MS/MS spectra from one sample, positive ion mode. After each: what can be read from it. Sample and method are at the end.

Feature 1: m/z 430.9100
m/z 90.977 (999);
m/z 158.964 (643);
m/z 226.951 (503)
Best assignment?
Reads as inorganic or metal-containing ion. (p = 0.80). Observed at 708 s.

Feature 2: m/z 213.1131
m/z 55.055 (5) C4H7+;
m/z 83.029 (6);
m/z 83.086 (11);
m/z 91.054 (111) C7H7+;
m/z 92.057 (10);
m/z 97.101 (9);
m/z 111.117 (7);
m/z 129.048 (11);
m/z 135.046 (6);
m/z 145.043 (34);
m/z 170.190 (14);
m/z 172.087 (9) C10H10N3+ loss of C2H3N;
m/z 181.100 (6);
m/z 191.024 (12);
m/z 195.131 (10);
m/z 213.113 (999) C12H13N4+ (precursor)
Annotation?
C12H13N4+; most likely C12H12N4 as [M+H]+. No structure assigned. A better scan would help confirm this. (p = 0.82). Observed at 708 s.
Candidates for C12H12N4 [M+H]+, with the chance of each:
- 5-Amino-1-benzyl-3-methyl-1H-pyrazole-4-carbonitrile, Cc1nn(Cc2ccccc2)c(N)c1C#N (0.10)
- none of these (0.90)

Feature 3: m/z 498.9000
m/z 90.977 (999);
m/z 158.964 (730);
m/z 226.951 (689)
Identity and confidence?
Probably not a sample metabolite as such: salt cluster ion, C7H3O10F6Na6+. (p = 0.96). Observed at 709 s.

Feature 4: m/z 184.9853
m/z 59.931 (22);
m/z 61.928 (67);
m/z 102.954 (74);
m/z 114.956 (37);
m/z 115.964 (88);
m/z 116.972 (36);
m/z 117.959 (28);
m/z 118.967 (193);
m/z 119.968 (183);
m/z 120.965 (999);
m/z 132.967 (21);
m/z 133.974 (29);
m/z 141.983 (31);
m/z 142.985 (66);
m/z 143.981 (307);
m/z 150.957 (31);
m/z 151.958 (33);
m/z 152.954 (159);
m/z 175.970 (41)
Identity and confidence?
Reads as inorganic or metal-containing ion. (p = 0.80). Observed at 712 s.

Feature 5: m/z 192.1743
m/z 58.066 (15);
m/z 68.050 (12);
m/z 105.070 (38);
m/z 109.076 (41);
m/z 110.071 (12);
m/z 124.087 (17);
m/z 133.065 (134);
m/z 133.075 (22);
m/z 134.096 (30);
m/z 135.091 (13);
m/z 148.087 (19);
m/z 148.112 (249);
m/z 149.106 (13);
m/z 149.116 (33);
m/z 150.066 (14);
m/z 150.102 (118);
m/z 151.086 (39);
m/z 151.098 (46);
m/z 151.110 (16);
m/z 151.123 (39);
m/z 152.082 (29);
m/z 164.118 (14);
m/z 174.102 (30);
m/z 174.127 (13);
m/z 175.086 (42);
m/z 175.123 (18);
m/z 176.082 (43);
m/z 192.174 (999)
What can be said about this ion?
Best ion formula, uncertain: C13H22N+. Observed at 707 s.

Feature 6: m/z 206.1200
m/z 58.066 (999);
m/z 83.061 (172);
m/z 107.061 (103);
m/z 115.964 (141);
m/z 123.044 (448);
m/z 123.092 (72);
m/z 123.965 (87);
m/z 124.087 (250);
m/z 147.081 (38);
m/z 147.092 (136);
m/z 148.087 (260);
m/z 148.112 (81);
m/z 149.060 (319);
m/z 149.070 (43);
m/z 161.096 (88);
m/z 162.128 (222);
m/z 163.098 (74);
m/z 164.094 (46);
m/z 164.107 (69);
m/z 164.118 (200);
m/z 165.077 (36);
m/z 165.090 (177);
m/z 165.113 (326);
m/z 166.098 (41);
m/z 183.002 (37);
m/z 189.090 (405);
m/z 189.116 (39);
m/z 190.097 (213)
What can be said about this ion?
By mass alone: 58.066 C3H8N+. Observed at 708 s.

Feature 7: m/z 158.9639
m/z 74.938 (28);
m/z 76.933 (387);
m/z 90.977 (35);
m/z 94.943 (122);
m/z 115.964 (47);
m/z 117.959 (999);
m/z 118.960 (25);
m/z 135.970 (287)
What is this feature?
Reads as inorganic or metal-containing ion. (p = 0.80). Observed at 711 s.

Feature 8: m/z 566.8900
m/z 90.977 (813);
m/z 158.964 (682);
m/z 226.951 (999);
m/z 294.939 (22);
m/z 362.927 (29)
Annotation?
Reads as inorganic or metal-containing ion. (p = 0.80). Observed at 709 s.

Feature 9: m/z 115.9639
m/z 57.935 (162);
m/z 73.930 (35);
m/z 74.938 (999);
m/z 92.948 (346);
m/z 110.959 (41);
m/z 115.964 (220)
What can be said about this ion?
Reads as inorganic or metal-containing ion. (p = 0.80). Observed at 711 s.

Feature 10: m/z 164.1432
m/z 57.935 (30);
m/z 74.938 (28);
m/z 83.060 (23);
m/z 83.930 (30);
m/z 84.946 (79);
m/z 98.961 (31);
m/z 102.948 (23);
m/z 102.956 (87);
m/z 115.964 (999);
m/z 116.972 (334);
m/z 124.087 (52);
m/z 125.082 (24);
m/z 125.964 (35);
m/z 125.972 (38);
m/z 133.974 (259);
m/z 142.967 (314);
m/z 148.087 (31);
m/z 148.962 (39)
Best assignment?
The ion is C11H18N+. A better scan would help confirm this. Some main peaks are unassigned, so the spectrum may be mixed. Observed at 712 s.

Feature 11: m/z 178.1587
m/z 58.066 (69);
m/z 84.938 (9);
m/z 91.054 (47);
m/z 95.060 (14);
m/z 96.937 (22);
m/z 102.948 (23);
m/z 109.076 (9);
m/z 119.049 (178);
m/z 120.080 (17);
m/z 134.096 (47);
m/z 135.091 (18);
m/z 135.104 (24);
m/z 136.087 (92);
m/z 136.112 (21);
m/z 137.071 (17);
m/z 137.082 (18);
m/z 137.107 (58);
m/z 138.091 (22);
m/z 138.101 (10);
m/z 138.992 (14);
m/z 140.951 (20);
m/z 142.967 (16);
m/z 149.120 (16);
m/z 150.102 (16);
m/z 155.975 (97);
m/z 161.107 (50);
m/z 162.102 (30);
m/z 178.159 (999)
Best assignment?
Best ion formula, uncertain: C12H20N+. A better scan would help confirm this. Observed at 707 s.

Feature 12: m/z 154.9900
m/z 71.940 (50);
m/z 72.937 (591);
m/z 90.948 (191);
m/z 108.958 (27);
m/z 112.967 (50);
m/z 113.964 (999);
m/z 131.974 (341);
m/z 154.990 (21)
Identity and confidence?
Reads as inorganic or metal-containing ion. (p = 0.80). Observed at 711 s.

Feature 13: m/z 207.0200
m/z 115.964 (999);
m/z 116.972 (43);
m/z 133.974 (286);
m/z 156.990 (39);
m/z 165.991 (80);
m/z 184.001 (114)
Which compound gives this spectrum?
Reads as inorganic or metal-containing ion. A better scan would help confirm this. (p = 0.78). Observed at 712 s.

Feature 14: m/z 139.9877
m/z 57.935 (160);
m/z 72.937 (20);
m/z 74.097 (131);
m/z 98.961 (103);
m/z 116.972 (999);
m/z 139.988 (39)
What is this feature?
Probably not a sample metabolite as such: nickel adduct ion, NiC4H6N2+. (p = 0.60). Observed at 710 s.

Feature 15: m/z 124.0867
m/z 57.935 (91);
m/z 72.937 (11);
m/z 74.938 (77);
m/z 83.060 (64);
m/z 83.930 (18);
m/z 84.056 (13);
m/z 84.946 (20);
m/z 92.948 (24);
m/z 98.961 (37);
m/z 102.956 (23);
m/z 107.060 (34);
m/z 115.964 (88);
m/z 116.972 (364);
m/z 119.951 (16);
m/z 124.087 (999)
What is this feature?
Reads as inorganic or metal-containing ion. (p = 0.80). Observed at 712 s.

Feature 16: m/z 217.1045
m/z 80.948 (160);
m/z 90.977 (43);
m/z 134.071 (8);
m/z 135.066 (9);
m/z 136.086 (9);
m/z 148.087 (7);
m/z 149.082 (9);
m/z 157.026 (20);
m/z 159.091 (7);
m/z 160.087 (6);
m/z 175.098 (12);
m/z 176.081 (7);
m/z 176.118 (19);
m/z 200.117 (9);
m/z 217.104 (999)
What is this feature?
Reads as inorganic or metal-containing ion. A better scan would help confirm this. (p = 0.78). Observed at 710 s.

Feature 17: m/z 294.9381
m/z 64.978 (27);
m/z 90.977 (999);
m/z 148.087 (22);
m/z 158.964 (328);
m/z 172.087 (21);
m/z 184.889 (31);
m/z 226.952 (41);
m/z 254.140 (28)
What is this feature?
Reads as inorganic or metal-containing ion. (p = 0.80). Observed at 709 s.

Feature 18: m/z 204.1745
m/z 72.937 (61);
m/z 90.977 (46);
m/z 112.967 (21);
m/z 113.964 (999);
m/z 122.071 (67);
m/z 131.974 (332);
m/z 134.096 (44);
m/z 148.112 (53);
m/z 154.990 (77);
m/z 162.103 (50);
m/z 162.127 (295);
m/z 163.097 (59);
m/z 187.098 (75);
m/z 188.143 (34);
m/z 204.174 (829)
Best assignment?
The ion is C14H22N+. A better scan would help confirm this. Observed at 706 s.

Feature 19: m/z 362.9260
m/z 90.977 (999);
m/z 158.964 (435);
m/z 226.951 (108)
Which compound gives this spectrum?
Probably not a sample metabolite as such: salt cluster ion, C5H5O10Na6+. (p = 0.94). Observed at 707 s.

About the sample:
Organism or sample type: Rattus norvegicus
Mass spectrometer: Q Exactive
Preparation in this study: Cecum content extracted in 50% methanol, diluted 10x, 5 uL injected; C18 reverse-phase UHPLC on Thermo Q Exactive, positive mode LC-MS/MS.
Material: cecum
Setting: site MI
Extract: 50% MeOH
Method: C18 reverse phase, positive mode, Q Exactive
Dataset: CMI - SEED - Cecum Metabolomics
